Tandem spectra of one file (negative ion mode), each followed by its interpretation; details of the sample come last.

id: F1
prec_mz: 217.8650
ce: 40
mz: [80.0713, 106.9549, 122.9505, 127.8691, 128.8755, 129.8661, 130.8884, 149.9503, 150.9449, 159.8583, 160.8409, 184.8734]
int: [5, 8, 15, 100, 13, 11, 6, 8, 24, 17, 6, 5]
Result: Likely inorganic or metal-containing ion. Confidence 0.80. Observed at 4.0 min.

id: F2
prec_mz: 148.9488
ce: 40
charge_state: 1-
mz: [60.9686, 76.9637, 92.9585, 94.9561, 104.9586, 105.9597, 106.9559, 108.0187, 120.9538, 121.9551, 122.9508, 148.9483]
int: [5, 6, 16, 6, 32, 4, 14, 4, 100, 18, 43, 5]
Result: Likely inorganic or metal-containing ion. Confidence 0.80. Observed at 4.0 min.

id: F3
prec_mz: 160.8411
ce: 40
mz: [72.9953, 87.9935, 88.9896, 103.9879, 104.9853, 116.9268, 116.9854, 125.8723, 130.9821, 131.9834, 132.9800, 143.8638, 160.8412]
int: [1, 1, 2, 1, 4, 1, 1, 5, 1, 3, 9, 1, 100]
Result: Likely inorganic or metal-containing ion. Confidence 0.80. Observed at 4.0 min.

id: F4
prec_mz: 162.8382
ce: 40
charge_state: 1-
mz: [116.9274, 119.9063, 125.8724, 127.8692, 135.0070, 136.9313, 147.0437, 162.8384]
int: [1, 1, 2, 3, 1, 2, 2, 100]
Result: Likely inorganic or metal-containing ion. Confidence 0.80. Observed at 4.0 min.

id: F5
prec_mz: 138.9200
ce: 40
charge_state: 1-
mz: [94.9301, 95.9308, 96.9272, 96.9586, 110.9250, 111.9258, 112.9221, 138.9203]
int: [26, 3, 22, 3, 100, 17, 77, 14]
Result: Likely inorganic or metal-containing ion. Confidence 0.80. Observed at 4.0 min.

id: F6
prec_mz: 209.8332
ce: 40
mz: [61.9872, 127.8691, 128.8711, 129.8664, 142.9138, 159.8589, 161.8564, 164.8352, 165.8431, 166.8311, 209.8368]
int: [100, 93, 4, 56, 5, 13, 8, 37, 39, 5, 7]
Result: Likely inorganic or metal-containing ion. Confidence 0.80. Observed at 4.0 min.

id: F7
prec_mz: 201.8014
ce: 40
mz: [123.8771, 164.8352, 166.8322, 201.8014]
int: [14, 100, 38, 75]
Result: Likely inorganic or metal-containing ion. Confidence 0.80. Observed at 4.0 min.

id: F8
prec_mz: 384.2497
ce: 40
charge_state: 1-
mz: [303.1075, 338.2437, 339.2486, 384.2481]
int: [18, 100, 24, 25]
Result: Composition C19H34N3O5-; not identified further. A better scan would help confirm this. Observed at 4.0 min.

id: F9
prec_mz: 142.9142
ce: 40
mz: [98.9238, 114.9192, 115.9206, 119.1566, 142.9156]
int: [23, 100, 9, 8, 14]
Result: Likely inorganic or metal-containing ion. Confidence 0.80. Observed at 4.0 min.

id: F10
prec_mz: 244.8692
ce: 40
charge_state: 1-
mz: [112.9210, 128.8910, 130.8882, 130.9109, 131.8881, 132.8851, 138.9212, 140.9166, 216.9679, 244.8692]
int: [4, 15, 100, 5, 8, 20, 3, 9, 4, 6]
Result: Likely inorganic or metal-containing ion. Confidence 0.80. Observed at 4.1 min.

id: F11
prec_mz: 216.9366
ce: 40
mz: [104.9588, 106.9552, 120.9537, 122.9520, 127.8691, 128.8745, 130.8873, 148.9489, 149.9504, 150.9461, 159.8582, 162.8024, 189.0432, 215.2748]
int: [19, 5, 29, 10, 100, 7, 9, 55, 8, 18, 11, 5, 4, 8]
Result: Likely inorganic or metal-containing ion. Confidence 0.80. Observed at 4.1 min.

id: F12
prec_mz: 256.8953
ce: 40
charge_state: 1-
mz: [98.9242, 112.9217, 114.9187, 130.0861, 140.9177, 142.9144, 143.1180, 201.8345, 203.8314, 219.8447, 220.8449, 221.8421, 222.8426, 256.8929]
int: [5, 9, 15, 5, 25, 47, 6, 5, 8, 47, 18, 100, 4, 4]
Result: Likely inorganic or metal-containing ion. Confidence 0.80. Observed at 4.1 min.

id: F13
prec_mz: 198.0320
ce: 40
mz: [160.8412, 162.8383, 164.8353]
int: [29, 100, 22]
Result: Likely inorganic or metal-containing ion. Confidence 0.80. The spectrum may be mixed. Observed at 4.1 min.

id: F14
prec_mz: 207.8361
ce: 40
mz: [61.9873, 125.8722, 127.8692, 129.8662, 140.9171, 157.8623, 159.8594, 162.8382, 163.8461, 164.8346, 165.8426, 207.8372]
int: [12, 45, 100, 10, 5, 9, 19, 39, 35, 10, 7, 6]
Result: Likely inorganic or metal-containing ion. Confidence 0.80. Observed at 4.1 min.

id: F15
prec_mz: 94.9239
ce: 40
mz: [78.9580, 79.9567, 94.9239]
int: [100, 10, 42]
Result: Likely inorganic or metal-containing ion. A better scan would help confirm this. Confidence 0.78. Observed at 4.1 min.

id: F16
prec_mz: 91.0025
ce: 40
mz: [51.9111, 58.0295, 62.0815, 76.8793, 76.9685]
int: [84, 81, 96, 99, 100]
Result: Likely inorganic or metal-containing ion. Confidence 0.65. Observed at 4.1 min.

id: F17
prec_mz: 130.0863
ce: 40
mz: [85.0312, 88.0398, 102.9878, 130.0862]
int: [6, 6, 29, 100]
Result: Tentative composition C6H12NO2-. Observed at 4.1 min.

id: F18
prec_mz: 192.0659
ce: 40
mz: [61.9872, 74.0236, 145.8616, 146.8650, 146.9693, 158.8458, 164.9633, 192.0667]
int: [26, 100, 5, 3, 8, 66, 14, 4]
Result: Tentative composition C10H10NO3-. Confidence 0.78. Observed at 4.1 min.
Assigned peaks: m/z 192.0667 precursor | m/z 74.0236 C2H4NO2-

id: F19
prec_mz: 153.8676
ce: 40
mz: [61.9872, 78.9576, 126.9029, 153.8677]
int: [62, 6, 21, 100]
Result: Likely inorganic or metal-containing ion. Confidence 0.80. Observed at 4.1 min.

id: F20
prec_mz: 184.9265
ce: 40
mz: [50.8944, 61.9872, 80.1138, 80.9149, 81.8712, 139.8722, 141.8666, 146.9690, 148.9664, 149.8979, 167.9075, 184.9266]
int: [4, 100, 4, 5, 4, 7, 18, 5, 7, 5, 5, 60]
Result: Likely inorganic or metal-containing ion. Confidence 0.80. Observed at 4.1 min.

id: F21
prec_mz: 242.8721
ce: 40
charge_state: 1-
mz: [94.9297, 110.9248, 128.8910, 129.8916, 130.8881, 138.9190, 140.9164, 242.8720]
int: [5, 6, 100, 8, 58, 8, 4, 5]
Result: Likely inorganic or metal-containing ion. Confidence 0.80. Observed at 4.1 min.

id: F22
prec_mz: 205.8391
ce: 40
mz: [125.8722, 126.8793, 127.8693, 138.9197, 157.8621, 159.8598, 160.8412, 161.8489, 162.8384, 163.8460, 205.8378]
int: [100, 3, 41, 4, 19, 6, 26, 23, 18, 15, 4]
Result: Likely inorganic or metal-containing ion. Confidence 0.80. Observed at 4.1 min.

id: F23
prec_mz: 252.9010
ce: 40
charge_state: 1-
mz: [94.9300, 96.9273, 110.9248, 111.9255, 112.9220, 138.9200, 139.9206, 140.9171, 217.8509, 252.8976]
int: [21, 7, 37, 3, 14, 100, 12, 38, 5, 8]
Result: Likely inorganic or metal-containing ion. Confidence 0.80. Observed at 4.1 min.

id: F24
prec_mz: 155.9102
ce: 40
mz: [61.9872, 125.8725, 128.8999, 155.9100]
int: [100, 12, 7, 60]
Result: Likely inorganic or metal-containing ion. Confidence 0.80. Observed at 4.1 min.

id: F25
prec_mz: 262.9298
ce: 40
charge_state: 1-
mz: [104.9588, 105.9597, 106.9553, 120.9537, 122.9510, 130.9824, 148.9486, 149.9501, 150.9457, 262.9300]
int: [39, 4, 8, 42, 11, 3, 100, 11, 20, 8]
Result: Likely inorganic or metal-containing ion. Confidence 0.80. Observed at 4.1 min.

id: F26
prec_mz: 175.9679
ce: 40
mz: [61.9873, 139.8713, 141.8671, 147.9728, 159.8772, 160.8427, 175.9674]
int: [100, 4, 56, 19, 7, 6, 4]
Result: Likely inorganic or metal-containing ion. Confidence 0.80. Observed at 4.1 min.

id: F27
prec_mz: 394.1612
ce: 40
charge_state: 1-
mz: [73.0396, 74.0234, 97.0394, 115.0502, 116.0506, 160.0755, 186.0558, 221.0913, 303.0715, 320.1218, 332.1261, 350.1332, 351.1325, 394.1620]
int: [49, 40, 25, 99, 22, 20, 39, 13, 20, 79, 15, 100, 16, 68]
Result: Candidate ion formulas, none certain: C18H24N3O7-, score 0.55. Top candidate: [M-H]- of C18H25N3O7. Assuming C18H24N3O7-: fragments: 350.1332 C16H20N3O6-, 320.1218 C15H18N3O5-, 221.0913 C11H13N2O3-, 160.0755 C10H10NO-, 115.0502 C4H7N2O2-, 97.0394 C4H5N2O-, 74.0234 C2H4NO2-, 73.0396 C2H5N2O-. Observed at 4.1 min.

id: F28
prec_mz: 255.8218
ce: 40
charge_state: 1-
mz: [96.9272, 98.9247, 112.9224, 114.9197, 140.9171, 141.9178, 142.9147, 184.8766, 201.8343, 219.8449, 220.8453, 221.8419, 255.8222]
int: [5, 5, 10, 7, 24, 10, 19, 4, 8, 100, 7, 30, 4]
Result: Likely inorganic or metal-containing ion. Confidence 0.80. Observed at 4.1 min.

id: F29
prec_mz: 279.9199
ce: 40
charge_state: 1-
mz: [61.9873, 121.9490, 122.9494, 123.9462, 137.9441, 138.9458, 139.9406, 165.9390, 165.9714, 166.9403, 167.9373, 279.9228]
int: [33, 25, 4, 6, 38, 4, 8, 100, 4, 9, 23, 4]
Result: Likely inorganic or metal-containing ion. Confidence 0.80. Observed at 4.1 min.

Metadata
Species: Homo sapiens
Mass spectrometer: Thermo Q Exactive HF-X Orbitrap
Genotype: non-targeting control shRNA
Material: gastric cancer cells
Method: negative ion mode
Strain: SNU-668 Erastin-resistant
Run details: sample source: NC1; chromatography: Reversed phase; ACQUITY UPLC HSS T3 (100 x 2.1 mm, 1.8 µm)
Study: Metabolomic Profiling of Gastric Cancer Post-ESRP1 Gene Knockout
